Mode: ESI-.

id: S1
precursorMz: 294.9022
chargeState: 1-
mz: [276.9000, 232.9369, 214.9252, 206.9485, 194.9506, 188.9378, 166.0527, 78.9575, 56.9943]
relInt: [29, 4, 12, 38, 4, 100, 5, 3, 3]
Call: Reads as inorganic or metal-containing ion. Estimated probability 0.80. The spectrum may be mixed. Retention time: 1139 s. Energy setting: 35.

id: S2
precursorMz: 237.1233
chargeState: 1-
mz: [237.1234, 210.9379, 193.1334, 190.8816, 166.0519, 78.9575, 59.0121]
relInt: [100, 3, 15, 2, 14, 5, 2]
annotation: ["C12H17N2O3- (precursor)", null, "C11H17N2O- (CO2 lost)", null, "C8H8NO3- (C4H9N lost)", null, null]
Call: Best ion formula, uncertain: C12H17N2O3-. A better scan would help confirm this. Estimated probability 0.79. Retention time: 1142 s. Energy setting: 35.

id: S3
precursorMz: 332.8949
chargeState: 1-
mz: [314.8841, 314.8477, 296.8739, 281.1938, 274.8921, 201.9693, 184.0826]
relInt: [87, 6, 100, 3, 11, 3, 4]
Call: Reads as inorganic or metal-containing ion. Estimated probability 0.80. Retention time: 1142 s. Energy setting: 35.

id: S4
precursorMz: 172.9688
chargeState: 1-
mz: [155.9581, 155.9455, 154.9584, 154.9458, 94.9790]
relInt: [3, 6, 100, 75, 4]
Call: Reads as inorganic or metal-containing ion. Estimated probability 0.80. Retention time: 1149 s. Energy setting: 35.

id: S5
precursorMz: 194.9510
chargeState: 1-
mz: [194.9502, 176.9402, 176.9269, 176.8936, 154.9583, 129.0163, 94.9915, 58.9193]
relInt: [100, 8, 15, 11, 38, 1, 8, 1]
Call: Reads as inorganic or metal-containing ion. Estimated probability 0.80. Retention time: 1150 s. Energy setting: 35.

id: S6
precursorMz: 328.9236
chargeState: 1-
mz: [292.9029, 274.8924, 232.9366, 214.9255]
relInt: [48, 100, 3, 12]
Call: Reads as inorganic or metal-containing ion. Estimated probability 0.80. Retention time: 1153 s. Energy setting: 35.

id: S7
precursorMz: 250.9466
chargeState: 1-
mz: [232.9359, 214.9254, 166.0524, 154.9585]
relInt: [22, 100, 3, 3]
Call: Reads as inorganic or metal-containing ion. Estimated probability 0.80. Retention time: 1157 s. Energy setting: 35.

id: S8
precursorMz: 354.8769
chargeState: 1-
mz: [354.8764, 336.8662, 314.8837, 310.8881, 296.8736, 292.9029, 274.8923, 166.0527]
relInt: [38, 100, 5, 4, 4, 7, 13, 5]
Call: Reads as inorganic or metal-containing ion. Estimated probability 0.80. Retention time: 1157 s. Energy setting: 35.

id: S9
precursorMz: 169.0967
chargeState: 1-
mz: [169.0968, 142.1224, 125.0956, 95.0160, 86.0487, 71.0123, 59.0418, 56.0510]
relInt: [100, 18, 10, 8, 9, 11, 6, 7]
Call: Ion formula C8H13N2O2-; adduct and structure open. A better scan would help confirm this. Retention time: 1160 s. Energy setting: 35.

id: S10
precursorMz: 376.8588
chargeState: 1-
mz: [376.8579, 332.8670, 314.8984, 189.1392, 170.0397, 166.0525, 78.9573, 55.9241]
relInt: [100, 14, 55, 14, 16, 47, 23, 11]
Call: Reads as inorganic or metal-containing ion. A better scan would help confirm this. Estimated probability 0.78. Retention time: 1160 s. Energy setting: 35.

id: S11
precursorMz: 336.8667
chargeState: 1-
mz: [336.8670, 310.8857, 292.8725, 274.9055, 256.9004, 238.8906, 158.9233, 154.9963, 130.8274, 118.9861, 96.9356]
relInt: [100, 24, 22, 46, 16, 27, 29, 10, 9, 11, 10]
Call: Reads as inorganic or metal-containing ion. Estimated probability 0.80. Retention time: 1160 s. Energy setting: 35.

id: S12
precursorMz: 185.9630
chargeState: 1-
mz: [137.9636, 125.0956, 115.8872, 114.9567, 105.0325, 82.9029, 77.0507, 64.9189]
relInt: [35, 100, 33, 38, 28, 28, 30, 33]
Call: Reads as inorganic or metal-containing ion. A better scan would help confirm this. Estimated probability 0.78. Retention time: 1164 s. Energy setting: 35.

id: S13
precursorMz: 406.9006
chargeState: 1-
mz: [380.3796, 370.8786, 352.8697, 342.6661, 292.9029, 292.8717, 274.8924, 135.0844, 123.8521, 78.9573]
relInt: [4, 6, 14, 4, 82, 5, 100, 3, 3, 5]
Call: Reads as inorganic or metal-containing ion. Estimated probability 0.80. Retention time: 1164 s. Energy setting: 35.

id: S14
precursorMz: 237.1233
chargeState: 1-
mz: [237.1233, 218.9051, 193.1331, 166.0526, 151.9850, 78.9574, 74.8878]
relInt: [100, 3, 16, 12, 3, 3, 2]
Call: Best ion formula, uncertain: C12H17N2O3-. A better scan would help confirm this. Retention time: 1167 s. Energy setting: 35.

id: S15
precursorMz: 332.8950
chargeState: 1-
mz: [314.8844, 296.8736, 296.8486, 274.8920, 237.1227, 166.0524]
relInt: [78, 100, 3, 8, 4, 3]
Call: Reads as inorganic or metal-containing ion. Estimated probability 0.80. Retention time: 1167 s. Energy setting: 35.

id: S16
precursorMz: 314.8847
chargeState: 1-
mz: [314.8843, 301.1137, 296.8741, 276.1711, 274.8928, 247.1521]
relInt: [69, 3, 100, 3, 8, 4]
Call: Reads as inorganic or metal-containing ion. Estimated probability 0.65. Retention time: 1171 s. Energy setting: 35.

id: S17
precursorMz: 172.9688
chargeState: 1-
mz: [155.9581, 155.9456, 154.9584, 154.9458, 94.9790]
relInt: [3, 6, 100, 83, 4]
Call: Reads as inorganic or metal-containing ion. Estimated probability 0.80. Retention time: 1175 s. Energy setting: 35.

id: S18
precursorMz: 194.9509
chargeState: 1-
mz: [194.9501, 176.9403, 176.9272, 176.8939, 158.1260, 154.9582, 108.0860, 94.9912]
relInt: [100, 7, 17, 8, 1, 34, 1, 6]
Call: Reads as inorganic or metal-containing ion. Estimated probability 0.80. Retention time: 1175 s. Energy setting: 35.

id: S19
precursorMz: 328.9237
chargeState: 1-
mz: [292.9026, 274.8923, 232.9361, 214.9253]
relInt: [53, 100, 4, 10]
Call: Reads as inorganic or metal-containing ion. Estimated probability 0.80. Retention time: 1178 s. Energy setting: 35.

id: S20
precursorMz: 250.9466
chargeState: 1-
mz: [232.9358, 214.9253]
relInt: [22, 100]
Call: Reads as inorganic or metal-containing ion. Estimated probability 0.80. Retention time: 1182 s. Energy setting: 35.

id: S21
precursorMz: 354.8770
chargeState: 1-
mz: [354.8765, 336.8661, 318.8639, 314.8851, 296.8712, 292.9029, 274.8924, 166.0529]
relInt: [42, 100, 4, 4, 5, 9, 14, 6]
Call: Reads as inorganic or metal-containing ion. Estimated probability 0.80. Retention time: 1182 s. Energy setting: 35.

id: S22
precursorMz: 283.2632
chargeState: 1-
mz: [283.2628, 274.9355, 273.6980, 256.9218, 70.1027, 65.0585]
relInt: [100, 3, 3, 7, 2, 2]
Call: Ion formula C18H35O2-; adduct and structure open. Retention time: 1186 s. Energy setting: 35.

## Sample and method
Organism or sample type: Mus musculus
Acquired on: Thermo Q Exactive Orbitrap
Study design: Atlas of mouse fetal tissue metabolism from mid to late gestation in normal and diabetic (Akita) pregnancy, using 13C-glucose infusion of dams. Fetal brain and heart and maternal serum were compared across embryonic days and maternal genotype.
Sample: genotype: Akita diabetic dam; treatment: 13C-glucose infusion of dam for 3 hours; time: embryonic day 10; material: maternal serum; health: diabetic pregnancy (hyperglycemic)
Title: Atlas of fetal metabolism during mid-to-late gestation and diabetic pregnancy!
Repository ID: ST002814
